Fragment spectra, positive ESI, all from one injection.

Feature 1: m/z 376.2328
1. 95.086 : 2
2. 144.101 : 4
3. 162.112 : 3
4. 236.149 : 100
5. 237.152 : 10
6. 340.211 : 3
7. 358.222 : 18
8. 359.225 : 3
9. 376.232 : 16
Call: Tentatively the lipid LDGTS 8:1;O (C18H33NO7, [M+H]+). Observed at 226 s.
Fragment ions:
- 376.232 C18H34NO7+ precursor
- 358.222 C18H32NO6+ loss of H2O
- 144.101 C7H14NO2+

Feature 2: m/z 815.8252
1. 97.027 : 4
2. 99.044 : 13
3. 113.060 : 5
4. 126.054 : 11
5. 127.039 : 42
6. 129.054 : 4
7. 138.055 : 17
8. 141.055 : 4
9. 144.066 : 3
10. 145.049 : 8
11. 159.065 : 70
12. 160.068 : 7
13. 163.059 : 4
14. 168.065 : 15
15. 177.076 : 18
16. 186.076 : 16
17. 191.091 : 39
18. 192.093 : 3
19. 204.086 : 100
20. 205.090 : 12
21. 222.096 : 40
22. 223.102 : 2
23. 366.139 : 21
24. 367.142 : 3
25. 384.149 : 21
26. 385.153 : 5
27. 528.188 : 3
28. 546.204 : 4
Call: Small ions: 138.055 C7H8NO2+, 127.039 C6H7O3+, 99.044 C5H7O2+. No confident formula. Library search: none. Observed at 201 s.

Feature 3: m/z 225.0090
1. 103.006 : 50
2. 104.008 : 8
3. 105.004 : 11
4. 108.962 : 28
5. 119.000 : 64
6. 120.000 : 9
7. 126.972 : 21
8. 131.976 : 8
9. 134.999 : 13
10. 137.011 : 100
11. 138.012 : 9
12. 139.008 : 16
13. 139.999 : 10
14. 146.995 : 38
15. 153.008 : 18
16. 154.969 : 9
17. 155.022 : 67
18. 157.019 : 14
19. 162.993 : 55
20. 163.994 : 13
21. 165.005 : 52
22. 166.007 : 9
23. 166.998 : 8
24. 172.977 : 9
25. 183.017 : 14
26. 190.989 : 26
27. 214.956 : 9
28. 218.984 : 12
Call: Likely formula C7H10N2O2S ([M+K]+, ion C7H10KN2O2S+). Observed at 52 s.
Fragment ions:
- 165.005 C5H6KN2O2+ loss of C2H4S
- 155.022 C4H8KN2O2+ loss of C3H2S
- 146.995 C5H4KN2O+ loss of C2H6OS
- 139.008 C6H5NOS+•
- 137.011 C4H6KN2O+ loss of C3H4OS
- 126.972 C2H4KN2S+ loss of C5H6O2
- 119.000 C4H4KN2+

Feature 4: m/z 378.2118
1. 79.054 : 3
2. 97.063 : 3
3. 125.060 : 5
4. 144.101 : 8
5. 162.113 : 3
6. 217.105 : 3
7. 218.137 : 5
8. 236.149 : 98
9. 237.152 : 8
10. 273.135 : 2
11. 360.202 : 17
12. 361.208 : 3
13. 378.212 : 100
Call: Precursor loses H2O to 360.202. Small ions: 125.060 C7H9O2+. No confident formula. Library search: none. Observed at 200 s.

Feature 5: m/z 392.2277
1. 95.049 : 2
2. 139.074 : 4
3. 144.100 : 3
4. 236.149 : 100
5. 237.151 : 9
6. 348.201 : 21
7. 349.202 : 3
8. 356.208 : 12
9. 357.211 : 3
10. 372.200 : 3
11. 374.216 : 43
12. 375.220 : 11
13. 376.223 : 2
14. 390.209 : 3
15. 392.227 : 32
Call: Precursor loses H2O to 374.216. Ranked ion formulas (unconfirmed): C18H34NO8+, score 0.94. If right, neutral C18H33NO8, [M+H]+. Assuming C18H34NO8+: fragment formulas: 374.216 C18H32NO7+, 356.208 C18H30NO6+, 348.201 C16H30NO7+. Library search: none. Observed at 208 s.

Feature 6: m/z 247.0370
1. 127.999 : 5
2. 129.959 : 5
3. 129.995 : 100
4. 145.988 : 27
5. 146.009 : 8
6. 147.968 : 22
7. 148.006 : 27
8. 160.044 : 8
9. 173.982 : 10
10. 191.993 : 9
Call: Reads as calcium adduct ion (CaC8H12N2O3Na+). Observed at 73 s.

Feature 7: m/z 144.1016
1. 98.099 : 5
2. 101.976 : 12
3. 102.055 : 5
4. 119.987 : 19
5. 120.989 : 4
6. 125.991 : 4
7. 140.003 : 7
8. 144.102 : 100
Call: Ion formula probably C7H14NO2+. Observed at 39 s.

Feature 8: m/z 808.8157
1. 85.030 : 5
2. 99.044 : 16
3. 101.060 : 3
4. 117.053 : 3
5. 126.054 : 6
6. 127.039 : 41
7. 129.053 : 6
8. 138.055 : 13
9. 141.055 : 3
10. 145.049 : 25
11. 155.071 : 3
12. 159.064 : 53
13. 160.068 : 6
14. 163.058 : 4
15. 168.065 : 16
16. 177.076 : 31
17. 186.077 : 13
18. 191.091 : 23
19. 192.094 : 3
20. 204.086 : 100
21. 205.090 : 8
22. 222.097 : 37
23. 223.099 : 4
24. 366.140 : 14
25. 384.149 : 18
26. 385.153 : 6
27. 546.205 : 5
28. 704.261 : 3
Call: Small ions: 138.055 C7H8NO2+, 127.039 C6H7O3+. No confident formula. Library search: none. Observed at 192 s.

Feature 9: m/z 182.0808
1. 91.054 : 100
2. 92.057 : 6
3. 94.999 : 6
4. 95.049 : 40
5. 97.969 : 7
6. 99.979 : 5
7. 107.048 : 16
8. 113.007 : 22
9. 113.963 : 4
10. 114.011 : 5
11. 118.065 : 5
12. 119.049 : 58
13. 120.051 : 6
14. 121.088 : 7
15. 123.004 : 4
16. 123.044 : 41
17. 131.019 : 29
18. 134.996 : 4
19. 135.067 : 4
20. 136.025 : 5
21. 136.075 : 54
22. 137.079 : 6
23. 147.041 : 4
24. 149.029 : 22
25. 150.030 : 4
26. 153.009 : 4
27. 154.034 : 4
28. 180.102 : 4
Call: Likely Tyrosine, NC(Cc1ccc(O)cc1)C(=O)O (C9H11NO3, [M+H]+). Observed at 62 s.
Fragment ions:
- 136.075 C8H10NO+ tyrosine immonium
- 123.044 C7H7O2+ loss of C2H5NO
- 119.049 C8H7O+ loss of CH5NO2
- 118.065 C8H8N+ loss of CH2O2 + H2O
- 107.048 C7H7O+ hydroxybenzyl
- 95.049 C6H7O+ (piece *c1ccc(O)cc1)
- 91.054 C7H7+ benzyl/tropylium
Chance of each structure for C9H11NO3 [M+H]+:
- Tyrosine, NC(Cc1ccc(O)cc1)C(=O)O, p=0.87
- none of these, p=0.13

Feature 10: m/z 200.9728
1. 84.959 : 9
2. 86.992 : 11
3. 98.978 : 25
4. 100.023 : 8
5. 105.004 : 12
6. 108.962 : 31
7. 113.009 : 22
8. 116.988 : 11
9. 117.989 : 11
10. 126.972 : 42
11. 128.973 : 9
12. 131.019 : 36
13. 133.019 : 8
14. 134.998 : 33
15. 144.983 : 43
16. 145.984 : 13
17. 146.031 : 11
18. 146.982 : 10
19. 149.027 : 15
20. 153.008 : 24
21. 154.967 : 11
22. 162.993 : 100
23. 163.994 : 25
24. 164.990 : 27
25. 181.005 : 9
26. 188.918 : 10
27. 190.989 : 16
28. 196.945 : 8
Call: Precursor loses CH2O2 to 154.967, C2H2O3 to 126.972. No confident formula. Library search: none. Observed at 44 s.

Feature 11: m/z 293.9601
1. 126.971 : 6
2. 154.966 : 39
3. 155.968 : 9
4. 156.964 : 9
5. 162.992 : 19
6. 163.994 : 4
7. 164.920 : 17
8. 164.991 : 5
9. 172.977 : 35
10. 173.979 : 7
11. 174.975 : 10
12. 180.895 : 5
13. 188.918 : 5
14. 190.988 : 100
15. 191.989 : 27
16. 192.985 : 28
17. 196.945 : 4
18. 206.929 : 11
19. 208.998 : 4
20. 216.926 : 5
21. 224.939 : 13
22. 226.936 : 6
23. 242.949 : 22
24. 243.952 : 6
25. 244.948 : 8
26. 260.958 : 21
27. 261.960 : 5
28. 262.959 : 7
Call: Likely inorganic or metal-containing ion. Observed at 34 s.

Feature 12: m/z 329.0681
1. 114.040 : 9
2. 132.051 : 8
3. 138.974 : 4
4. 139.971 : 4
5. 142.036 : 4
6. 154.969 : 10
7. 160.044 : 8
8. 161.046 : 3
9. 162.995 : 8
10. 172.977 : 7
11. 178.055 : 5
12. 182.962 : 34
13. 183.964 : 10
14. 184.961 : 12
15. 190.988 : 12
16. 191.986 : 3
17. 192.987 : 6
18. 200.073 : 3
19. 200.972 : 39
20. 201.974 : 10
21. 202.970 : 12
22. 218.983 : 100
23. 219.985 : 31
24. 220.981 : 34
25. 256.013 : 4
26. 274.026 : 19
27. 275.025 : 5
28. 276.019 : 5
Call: Likely inorganic or metal-containing ion. Observed at 71 s.

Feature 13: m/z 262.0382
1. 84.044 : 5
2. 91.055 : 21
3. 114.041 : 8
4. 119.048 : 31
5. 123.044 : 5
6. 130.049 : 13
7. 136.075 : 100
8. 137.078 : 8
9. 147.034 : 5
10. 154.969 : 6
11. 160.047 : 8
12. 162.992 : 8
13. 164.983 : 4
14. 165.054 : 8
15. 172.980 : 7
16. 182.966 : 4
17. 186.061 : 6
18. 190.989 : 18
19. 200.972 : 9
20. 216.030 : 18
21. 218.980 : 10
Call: Likely tyrosine O-sulfate, NC(Cc1ccc(OS(=O)(=O)O)cc1)C(=O)O (C9H11NO6S, [M+H]+). This scan alone may not settle the call. Observed at 66 s.
Fragment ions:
- 190.989 C5H5NO5S+•
- 165.054 C9H9O3+ loss of H3NO3S
- 136.075 C8H10NO+ tyrosine immonium
- 130.049 C5H8NO3+
- 123.044 C7H7O2+
- 119.048 C8H7O+
- 84.044 C4H6NO+
Chance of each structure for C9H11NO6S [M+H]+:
- tyrosine O-sulfate, NC(Cc1ccc(OS(=O)(=O)O)cc1)C(=O)O, p=0.72
- none of these, p=0.28

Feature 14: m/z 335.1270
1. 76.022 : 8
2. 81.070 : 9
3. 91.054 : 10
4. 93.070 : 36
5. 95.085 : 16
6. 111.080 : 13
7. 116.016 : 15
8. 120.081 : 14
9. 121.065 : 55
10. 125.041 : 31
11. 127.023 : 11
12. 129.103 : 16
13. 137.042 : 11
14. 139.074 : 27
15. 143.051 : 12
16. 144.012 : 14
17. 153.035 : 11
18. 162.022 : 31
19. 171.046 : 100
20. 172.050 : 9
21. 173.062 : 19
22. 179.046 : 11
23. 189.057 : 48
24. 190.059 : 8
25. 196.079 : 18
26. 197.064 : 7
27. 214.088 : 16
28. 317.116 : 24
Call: Precursor loses H2O to 317.116. Small ions: 129.103 C6H13N2O+, 121.065 C8H9O+, 120.081 C8H10N+, 111.080 C7H11O+, 95.085 C7H11+, 93.070 C7H9+, 91.054 C7H7+, 81.070 C6H9+. No confident formula. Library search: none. Observed at 206 s.

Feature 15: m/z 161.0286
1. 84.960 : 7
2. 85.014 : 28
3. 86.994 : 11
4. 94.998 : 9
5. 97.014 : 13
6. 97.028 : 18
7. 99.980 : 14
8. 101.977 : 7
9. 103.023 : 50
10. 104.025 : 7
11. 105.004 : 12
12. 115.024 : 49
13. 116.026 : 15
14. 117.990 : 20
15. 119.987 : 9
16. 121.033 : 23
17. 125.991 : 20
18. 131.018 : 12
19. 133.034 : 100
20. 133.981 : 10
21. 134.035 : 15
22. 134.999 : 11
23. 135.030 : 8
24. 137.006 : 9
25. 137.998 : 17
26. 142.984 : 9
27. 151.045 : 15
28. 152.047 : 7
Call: Reads as magnesium adduct ion (MgC4H9O5+). Observed at 40 s.

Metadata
Organisms in the study include: Ulva, Gracilaria, Asparagopsis, Halymenia
MS platform: maXis
Preparation in this study: 50% methanol/water extracts of dried seaweed; LC-MS/MS on a Bruker maXis qTOF.
Extract: 50% methanol/water
Material: seaweed thallus
Title: Macroalgae samples from Kona, HI
Repository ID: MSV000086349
